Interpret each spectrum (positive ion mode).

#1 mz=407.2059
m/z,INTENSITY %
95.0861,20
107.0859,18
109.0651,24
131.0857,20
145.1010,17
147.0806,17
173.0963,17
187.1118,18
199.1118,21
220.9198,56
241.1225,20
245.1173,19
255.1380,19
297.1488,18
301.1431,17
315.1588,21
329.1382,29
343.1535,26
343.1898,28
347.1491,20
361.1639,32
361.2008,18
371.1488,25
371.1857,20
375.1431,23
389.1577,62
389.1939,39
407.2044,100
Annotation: Losses from the precursor: 2 H2O to 371.1857, CH2O2 to 361.2008, C2H6O to 361.1639, CH2O2 + H2O to 343.1898. Small ions: 145.1010 C11H13+, 131.0857 C10H11+, 109.0651 C7H9O+, 107.0859 C8H11+, 95.0861 C7H11+. RT = 424 s

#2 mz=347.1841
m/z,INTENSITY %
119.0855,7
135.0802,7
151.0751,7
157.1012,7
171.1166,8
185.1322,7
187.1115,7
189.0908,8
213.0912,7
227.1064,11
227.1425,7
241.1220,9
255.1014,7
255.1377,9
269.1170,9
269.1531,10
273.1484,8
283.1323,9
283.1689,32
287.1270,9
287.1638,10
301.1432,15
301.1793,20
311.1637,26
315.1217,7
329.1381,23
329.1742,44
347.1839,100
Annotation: Losses from the precursor: H2O to 329.1742, 2 H2O to 311.1637, CH2O2 to 301.1793, CH2O2 + H2O to 283.1689. Main product ions: 329.1742 C20H25O4+, 283.1689 C19H23O2+. Ion formula probably C20H27O5+. (p = 0.87). RT = 431 s

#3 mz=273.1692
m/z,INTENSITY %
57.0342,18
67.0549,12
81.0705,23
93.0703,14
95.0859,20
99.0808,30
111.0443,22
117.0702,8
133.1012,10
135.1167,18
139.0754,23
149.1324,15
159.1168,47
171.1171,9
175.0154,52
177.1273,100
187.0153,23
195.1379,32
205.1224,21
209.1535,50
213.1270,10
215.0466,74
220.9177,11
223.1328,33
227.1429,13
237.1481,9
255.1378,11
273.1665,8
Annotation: Losses from the precursor: CH2O2 + H2O to 209.1535. Main product ions: 223.1328 C13H19O3+, 209.1535 C13H21O2+, 177.1273 C12H17O+, 159.1168 C12H15+. A weak lead: FA 13:2;O3 methyl ester, C14H24O5, [M+H]+. (p = 0.54). RT = 428 s

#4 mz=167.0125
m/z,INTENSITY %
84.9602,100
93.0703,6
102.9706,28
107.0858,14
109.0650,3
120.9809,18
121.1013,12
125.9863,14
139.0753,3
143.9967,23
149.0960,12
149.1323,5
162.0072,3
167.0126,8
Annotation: Reads as inorganic or metal-containing ion. (p = 0.80). RT = 424 s

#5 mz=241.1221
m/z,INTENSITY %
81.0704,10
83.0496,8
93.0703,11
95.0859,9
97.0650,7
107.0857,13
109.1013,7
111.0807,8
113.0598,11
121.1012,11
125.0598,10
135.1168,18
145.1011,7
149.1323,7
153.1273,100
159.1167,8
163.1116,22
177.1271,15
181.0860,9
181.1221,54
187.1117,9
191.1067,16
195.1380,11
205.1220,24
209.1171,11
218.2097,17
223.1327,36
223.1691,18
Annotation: Main product ions: 191.1067 C12H15O2+, 121.1012 C9H13+, 113.0598 C6H9O2+, 107.0857 C8H11+, 93.0703 C7H9+, 81.0704 C6H9+. Ion formula probably C16H17O2+. RT = 453 s

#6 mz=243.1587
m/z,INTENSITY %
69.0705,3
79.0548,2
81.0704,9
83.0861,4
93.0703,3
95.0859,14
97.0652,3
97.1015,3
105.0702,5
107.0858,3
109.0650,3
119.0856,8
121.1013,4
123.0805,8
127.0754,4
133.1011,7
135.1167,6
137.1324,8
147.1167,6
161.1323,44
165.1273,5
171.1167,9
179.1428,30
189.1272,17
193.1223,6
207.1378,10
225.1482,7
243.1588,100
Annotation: Losses from the precursor: H2O to 225.1482, 2 H2O to 207.1378, 3 H2O to 189.1272, CH2O2 + H2O to 179.1428. Fragment formulas: 189.1272 C13H17O+, 179.1428 C12H19O+, 161.1323 C12H17+. Likely formula C13H22O4 ([M+H]+, ion C13H23O4+). (p = 0.96). RT = 451 s

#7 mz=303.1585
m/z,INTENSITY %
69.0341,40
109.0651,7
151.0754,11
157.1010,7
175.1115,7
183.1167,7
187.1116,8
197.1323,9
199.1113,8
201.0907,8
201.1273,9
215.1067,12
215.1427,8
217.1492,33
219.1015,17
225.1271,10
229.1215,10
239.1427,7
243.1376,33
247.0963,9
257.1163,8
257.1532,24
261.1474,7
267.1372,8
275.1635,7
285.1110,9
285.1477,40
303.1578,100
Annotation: Losses from the precursor: H2O to 285.1477, CH2O2 to 257.1532, C4H8 to 247.0963, C2H4O2 to 243.1376. The ion is C18H23O4+. (p = 1.00). RT = 433 s

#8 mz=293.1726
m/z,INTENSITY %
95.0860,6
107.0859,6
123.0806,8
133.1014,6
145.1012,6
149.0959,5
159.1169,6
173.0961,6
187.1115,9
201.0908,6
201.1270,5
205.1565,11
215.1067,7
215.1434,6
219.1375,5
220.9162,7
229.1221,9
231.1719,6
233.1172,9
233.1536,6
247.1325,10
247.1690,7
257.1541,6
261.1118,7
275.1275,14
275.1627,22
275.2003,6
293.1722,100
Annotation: Losses from the precursor: H2O to 275.1627, C2H6O to 247.1325. Small ions: 149.0959 C10H13O+, 123.0806 C8H11O+, 107.0859 C8H11+, 95.0860 C7H11+. RT = 438 s

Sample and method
Organism listed for the study: Synechococcus and Environmental
Acquired on: Q-Exactive HF
Preparation in this study: DOM extracted on PPL solid phase; LC-MS/MS on Q-Exactive HF in positive mode, data-dependent MS2.
Method: Q-Exactive HF, positive mode, MS2
Study: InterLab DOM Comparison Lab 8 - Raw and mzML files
